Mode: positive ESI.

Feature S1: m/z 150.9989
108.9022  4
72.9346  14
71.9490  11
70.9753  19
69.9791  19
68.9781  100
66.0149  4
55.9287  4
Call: Likely inorganic or metal-containing ion. tR 0.4 min.

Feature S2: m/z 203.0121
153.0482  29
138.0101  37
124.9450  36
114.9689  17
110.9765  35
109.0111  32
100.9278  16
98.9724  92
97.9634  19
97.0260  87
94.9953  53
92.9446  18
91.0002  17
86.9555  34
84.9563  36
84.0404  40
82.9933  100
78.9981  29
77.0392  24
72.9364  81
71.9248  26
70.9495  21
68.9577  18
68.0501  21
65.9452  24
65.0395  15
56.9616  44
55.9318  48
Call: Formula: undetermined. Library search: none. tR 0.6 min.

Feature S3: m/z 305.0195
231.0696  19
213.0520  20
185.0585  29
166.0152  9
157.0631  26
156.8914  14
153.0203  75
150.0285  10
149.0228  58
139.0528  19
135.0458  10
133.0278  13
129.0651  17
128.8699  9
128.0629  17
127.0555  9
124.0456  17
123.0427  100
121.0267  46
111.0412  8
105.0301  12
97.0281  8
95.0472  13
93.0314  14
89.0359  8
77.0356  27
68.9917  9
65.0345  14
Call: Formula: undetermined. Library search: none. tR 3.3 min.

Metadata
Sample origin: Tasmannia piperita
Acquired on: Xevo G2 XS Tof
Preparation in this study: Plant extract analysed by UPLC-QTOF (Xevo G2 XS) in data-dependent acquisition mode.
Study design: Metabolomics profiling of an extract of the plant Tasmannia piperita, studied as a natural fungicide. Runs include data-dependent acquisitions of different extract preparations and acquisitions at different collision energy ramps.
Material: plant extract
Title: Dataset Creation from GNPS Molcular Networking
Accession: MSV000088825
